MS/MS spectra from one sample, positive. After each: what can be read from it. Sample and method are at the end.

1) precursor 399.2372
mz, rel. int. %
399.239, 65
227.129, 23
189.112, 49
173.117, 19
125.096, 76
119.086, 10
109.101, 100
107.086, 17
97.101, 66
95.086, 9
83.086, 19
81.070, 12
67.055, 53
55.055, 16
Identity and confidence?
Ion C21H35O7+, likely [M+H]+ of C21H34O7; structure open. Eluted at 4.2 min.
Fragment ions: 399.239 C21H35O7+ precursor; 227.129 C12H19O4+; 189.112 C9H17O4+; 173.117 C9H17O3+; 125.096 C8H13O+; 119.086 C9H11+; 109.101 C8H13+; 107.086 C8H11+; 97.101 C7H13+; 95.086 C7H11+; 83.086 C6H11+; 81.070 C6H9+; 67.055 C5H7+; 55.055 C4H7+

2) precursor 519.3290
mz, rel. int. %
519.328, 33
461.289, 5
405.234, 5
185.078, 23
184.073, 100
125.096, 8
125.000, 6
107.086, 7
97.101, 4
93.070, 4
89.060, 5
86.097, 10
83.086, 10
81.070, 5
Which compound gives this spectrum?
Fragments with one fitting formula: 107.086 C8H11+, 89.060 C4H9O2+, 86.097 C5H12N+, 83.086 C6H11+, 81.070 C6H9+. Eluted at 4.2 min.

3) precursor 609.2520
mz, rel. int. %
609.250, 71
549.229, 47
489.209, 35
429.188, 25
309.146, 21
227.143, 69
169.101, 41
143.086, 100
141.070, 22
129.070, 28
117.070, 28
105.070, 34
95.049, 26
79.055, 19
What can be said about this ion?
Ion C28H42NaO13+, likely [M+Na]+ of C28H42O13; structure open. Eluted at 4.3 min.
Fragment ions: 609.250 C28H42NaO13+ precursor; 549.229 C26H38NaO11+ (loss of C2H4O2); 489.209 C24H34NaO9+; 429.188 C22H30NaO7+; 309.146 C18H22NaO3+; 227.143 C16H19O+; 169.101 C13H13+; 143.086 C11H11+; 141.070 C11H9+; 129.070 C10H9+; 117.070 C9H9+; 105.070 C8H9+; 95.049 C6H7O+; 79.055 C6H7+

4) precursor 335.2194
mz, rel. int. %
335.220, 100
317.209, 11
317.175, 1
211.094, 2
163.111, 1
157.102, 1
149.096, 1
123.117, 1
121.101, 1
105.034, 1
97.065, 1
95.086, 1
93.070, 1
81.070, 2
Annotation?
Best ion formula, uncertain: C18H32NaO4+. Eluted at 4.3 min.
Fragment ions: 335.220 C18H32NaO4+ precursor; 317.209 C18H30NaO3+ (loss of H2O); 211.094 C9H16NaO4+; 163.111 C11H15O+; 157.102 C12H13+; 149.096 C10H13O+; 123.117 C9H15+; 121.101 C9H13+; 105.034 C7H5O+; 97.065 C6H9O+; 95.086 C7H11+; 93.070 C7H9+; 81.070 C6H9+

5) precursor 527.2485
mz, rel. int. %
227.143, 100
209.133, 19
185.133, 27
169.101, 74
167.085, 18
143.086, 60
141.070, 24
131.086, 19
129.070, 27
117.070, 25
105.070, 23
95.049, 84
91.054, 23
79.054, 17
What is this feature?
Ion C26H39O11+, likely [M+H]+ of C26H38O11; structure open. Eluted at 4.3 min.
Fragment ions: 227.143 C16H19O+; 209.133 C16H17+; 185.133 C14H17+; 169.101 C13H13+; 167.085 C13H11+; 143.086 C11H11+; 141.070 C11H9+; 131.086 C10H11+; 129.070 C10H9+; 117.070 C9H9+; 105.070 C8H9+; 95.049 C6H7O+; 91.054 C7H7+; 79.054 C6H7+

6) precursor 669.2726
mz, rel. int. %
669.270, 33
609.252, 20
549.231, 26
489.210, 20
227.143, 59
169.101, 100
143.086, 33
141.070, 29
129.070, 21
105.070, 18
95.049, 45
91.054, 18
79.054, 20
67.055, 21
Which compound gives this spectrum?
Ion C30H46NaO15+, likely [M+Na]+ of C30H46O15; structure open. Another ion of the same compound would help confirm this. Eluted at 4.3 min.
Fragment ions: 669.270 C30H46NaO15+ precursor; 609.252 C28H42NaO13+ (loss of C2H4O2); 549.231 C26H38NaO11+; 489.210 C24H34NaO9+; 227.143 C16H19O+; 169.101 C13H13+; 143.086 C11H11+; 141.070 C11H9+; 129.070 C10H9+; 105.070 C8H9+; 95.049 C6H7O+; 91.054 C7H7+; 79.054 C6H7+; 67.055 C5H7+

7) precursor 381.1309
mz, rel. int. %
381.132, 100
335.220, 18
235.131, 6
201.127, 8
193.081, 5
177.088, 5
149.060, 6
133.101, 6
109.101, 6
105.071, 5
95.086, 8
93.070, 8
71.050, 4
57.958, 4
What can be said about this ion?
Best ion formula, uncertain: C20H22NaO6+. Eluted at 4.3 min.
Fragment ions: 381.132 C20H22NaO6+ precursor; 201.127 C14H17O+; 177.088 C9H14NaO2+; 149.060 C9H9O2+; 133.101 C10H13+; 109.101 C8H13+; 95.086 C7H11+; 93.070 C7H9+; 71.050 C4H7O+

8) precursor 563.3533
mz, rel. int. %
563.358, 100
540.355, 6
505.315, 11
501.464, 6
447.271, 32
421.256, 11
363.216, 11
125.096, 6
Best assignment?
Ion C30H52NaO8+, likely [M+Na]+ of C30H52O8; structure open. Eluted at 4.3 min.
Possible structures for C30H52O8 [M+Na]+ (probability): CC(C)(O)C=CCC(C)(O)C1CCC(C)(C2CCC(C3(C)CCC(C(C)(O)CC=CC(C)(C)OO)O3)O2)O1 (24%); other (76%)
Fragment ions: 563.358 C30H52NaO8+ precursor; 447.271 C24H40NaO6+; 421.256 C22H38NaO6+; 125.096 C8H13O+

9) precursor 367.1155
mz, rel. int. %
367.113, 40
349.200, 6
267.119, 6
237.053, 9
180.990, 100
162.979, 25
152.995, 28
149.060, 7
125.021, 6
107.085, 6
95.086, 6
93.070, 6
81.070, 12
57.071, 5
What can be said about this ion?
Candidate ion formulas, none certain: C14H24O9P+, score 0.82. If C14H24O9P+: peaks explained: 237.053 C8H14O6P+, 180.990 C4H6O6P+, 162.979 C4H4O5P+, 152.995 C3H6O5P+, 149.060 C9H9O2+, 107.085 C8H11+, 95.086 C7H11+, 93.070 C7H9+, 81.070 C6H9+, 57.071 C4H9+. Eluted at 4.4 min.

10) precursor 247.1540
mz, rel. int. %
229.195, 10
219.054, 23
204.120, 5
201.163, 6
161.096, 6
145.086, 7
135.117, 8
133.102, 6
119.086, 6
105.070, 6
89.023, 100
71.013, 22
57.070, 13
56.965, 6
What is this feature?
[M+H]+ of C12H22O5; best candidate, uncertain: dibutyl (s)-malate, CCCCOC(=O)CC(O)C(=O)OCCCC. Eluted at 4.4 min.
Possible structures for C12H22O5 [M+H]+ (probability): dibutyl (s)-malate, CCCCOC(=O)CC(O)C(=O)OCCCC (53%); other (47%)
Fragment ions: 161.096 C11H13O+ (loss of CH10O4); 145.086 C7H13O3+; 135.117 C10H15+; 133.102 C10H13+; 119.086 C9H11+; 105.070 C8H9+; 89.023 C3H5O3+; 71.013 C3H3O2+; 57.070 C4H9+

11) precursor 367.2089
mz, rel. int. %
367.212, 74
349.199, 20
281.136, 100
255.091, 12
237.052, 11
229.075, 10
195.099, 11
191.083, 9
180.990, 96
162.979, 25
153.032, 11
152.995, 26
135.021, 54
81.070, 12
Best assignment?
Best ion formula, uncertain: C18H32NaO6+. Eluted at 4.4 min.
Fragment ions: 367.212 C18H32NaO6+ precursor; 349.199 C18H30NaO5+ (loss of H2O); 281.136 C13H22NaO5+ (loss of C5H10O); 195.099 C9H16NaO3+; 81.070 C6H9+

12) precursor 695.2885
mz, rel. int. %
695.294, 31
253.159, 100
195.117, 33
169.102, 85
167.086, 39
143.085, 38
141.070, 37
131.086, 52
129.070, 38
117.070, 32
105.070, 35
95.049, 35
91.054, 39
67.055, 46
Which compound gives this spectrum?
Ion C32H48NaO15+, likely [M+Na]+ of C32H48O15; structure open. Another ion of the same compound would help confirm this. Eluted at 4.4 min.
Fragment ions: 695.294 C32H48NaO15+ precursor; 253.159 C18H21O+; 195.117 C15H15+; 169.102 C13H13+; 167.086 C13H11+; 143.085 C11H11+; 141.070 C11H9+; 131.086 C10H11+; 129.070 C10H9+; 117.070 C9H9+; 105.070 C8H9+; 95.049 C6H7O+; 91.054 C7H7+; 67.055 C5H7+

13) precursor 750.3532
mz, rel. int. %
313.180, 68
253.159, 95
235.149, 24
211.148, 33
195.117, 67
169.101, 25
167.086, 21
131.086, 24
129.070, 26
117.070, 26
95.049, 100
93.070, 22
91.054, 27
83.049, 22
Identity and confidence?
Ion C34H56NO17+, likely [M+NH4]+ of C34H52O17; structure open. Eluted at 4.4 min.
Fragment ions: 313.180 C20H25O3+; 253.159 C18H21O+; 235.149 C18H19+; 211.148 C16H19+; 195.117 C15H15+; 169.101 C13H13+; 167.086 C13H11+; 131.086 C10H11+; 129.070 C10H9+; 117.070 C9H9+; 95.049 C6H7O+; 93.070 C7H9+; 91.054 C7H7+; 83.049 C5H7O+

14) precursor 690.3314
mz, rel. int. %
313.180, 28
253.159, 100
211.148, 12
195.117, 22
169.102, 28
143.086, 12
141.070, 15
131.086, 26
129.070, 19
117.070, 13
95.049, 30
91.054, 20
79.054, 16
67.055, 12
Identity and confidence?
Ion C32H52NO15+, likely [M+NH4]+ of C32H48O15; structure open. Eluted at 4.4 min.
Fragment ions: 313.180 C20H25O3+; 253.159 C18H21O+; 211.148 C16H19+; 195.117 C15H15+; 169.102 C13H13+; 143.086 C11H11+; 141.070 C11H9+; 131.086 C10H11+; 129.070 C10H9+; 117.070 C9H9+; 95.049 C6H7O+; 91.054 C7H7+; 79.054 C6H7+; 67.055 C5H7+

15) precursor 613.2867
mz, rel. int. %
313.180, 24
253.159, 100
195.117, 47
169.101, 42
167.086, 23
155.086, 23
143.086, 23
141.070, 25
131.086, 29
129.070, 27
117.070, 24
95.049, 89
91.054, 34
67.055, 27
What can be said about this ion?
Candidate ion formulas, none certain: C30H45O13+, score 0.46. Fragments with one fitting formula: 169.101 C13H13+, 155.086 C12H11+, 143.086 C11H11+, 141.070 C11H9+, 131.086 C10H11+, 129.070 C10H9+, 117.070 C9H9+, 95.049 C6H7O+, 91.054 C7H7+, 67.055 C5H7+. Eluted at 4.5 min.

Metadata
Species: Homo sapiens
MS platform: Q Exactive
Time: day 4
Material: skin swab
Method: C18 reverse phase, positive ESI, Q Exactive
Treatment: bacteriophage therapy with antibiotics
Clinical group: Staphylococcus aureus device infection
Extract: ethanol-water (1:1)
Study: Bacteriophage
